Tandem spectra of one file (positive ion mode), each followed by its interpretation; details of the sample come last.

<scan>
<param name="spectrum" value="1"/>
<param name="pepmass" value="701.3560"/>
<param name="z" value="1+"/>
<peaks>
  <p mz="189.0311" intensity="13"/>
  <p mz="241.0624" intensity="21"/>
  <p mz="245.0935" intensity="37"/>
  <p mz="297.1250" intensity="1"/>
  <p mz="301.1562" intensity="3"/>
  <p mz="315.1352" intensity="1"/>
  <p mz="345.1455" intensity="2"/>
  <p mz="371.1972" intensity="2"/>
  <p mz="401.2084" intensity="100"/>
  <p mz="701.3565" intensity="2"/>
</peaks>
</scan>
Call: Ion formula probably C35H59O10P2+. Observed at 8.7 min.
Assigned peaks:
189.0311 = C7H10O4P+
241.0624 = C11H14O4P+
245.0935 = C11H18O4P+
401.2084 = C20H34O6P+
701.3565 = C35H59O10P2+ precursor

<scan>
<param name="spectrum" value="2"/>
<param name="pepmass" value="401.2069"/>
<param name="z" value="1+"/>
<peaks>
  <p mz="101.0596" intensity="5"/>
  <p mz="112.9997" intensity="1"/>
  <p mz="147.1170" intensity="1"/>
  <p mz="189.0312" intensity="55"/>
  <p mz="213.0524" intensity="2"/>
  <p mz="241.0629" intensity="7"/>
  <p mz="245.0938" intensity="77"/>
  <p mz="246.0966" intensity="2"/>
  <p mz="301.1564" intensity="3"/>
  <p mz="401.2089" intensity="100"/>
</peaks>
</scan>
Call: Tentative formulas, best first: C20H34O6P+ 0.22. Fragments with one fitting formula: 101.0596 C5H9O2+. Observed at 8.6 min.

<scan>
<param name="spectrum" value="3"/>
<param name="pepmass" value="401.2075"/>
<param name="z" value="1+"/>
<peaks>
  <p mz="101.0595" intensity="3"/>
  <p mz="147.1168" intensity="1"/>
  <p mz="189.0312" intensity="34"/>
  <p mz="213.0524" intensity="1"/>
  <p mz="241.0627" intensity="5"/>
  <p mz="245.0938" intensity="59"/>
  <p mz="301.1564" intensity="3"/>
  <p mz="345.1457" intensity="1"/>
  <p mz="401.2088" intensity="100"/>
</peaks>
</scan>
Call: Tentative formulas, best first: C20H34O6P+ 0.58; C25H30NaO3+ 0.09. Assuming C20H34O6P+: main product ions: 301.1564 C15H26O4P+, 245.0938 C11H18O4P+, 241.0627 C11H14O4P+, 189.0312 C7H10O4P+, 101.0595 C5H9O2+. Observed at 8.7 min.

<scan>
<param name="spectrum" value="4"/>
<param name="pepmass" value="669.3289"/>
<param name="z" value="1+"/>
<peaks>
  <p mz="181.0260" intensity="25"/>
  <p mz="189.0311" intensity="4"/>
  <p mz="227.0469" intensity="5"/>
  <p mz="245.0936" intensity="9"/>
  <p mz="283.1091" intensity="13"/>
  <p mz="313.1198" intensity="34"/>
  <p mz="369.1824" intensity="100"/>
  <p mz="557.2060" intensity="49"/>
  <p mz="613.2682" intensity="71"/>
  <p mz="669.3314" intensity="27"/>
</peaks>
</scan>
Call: Tentative formulas, best first: C34H55O9P2+ 0.11. Precursor loses C4H8 to 613.2682. Observed at 8.6 min.

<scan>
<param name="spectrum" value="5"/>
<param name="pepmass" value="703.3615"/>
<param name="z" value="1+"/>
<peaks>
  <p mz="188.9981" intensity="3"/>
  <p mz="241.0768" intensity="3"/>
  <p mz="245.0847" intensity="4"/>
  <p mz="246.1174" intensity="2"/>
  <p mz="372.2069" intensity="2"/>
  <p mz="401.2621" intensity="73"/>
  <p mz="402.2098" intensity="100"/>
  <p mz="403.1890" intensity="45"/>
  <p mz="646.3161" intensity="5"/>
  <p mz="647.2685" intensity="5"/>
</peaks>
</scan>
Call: Ion formula probably C35H59O10P2+. What was isolated is the M+2 isotope of that ion. Observed at 8.6 min.

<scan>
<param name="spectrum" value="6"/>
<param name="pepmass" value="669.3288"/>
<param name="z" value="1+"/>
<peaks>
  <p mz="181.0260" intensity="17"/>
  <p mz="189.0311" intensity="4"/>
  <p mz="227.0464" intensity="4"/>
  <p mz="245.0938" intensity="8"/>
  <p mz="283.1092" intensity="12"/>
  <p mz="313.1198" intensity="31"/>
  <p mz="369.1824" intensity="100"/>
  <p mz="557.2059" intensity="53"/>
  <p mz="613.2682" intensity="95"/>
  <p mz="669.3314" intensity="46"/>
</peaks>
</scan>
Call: Tentative formulas, best first: C34H55O9P2+ 0.11. Precursor loses C4H8 to 613.2682. Observed at 8.9 min.

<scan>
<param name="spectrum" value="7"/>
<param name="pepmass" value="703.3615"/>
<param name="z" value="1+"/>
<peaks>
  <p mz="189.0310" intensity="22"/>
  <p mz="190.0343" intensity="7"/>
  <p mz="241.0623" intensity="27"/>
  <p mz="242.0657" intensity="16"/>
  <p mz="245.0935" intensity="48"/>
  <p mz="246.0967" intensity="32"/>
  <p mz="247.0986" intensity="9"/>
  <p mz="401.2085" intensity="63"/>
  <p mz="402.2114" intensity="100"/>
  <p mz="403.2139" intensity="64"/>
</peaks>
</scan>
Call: Ion formula probably C35H59O10P2+. What was isolated is the M+2 isotope of that ion. Observed at 8.6 min.

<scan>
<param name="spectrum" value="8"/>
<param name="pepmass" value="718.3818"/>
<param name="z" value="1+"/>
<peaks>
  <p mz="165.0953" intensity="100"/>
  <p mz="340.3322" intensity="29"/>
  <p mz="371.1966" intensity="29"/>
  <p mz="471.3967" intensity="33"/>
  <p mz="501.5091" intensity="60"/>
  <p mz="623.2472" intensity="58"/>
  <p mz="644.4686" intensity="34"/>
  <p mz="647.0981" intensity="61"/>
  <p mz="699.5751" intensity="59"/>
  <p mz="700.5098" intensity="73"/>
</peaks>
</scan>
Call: Ion formula probably C35H62NO10P2+. This ion alone may not settle the call. Much of the strong signal is not assigned to this ion. Observed at 8.7 min.

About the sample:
Acquired on: LTQ Velos ETD
Run type: pooled QC
Method: LC-MS/MS lipidomics, positive mode
Study: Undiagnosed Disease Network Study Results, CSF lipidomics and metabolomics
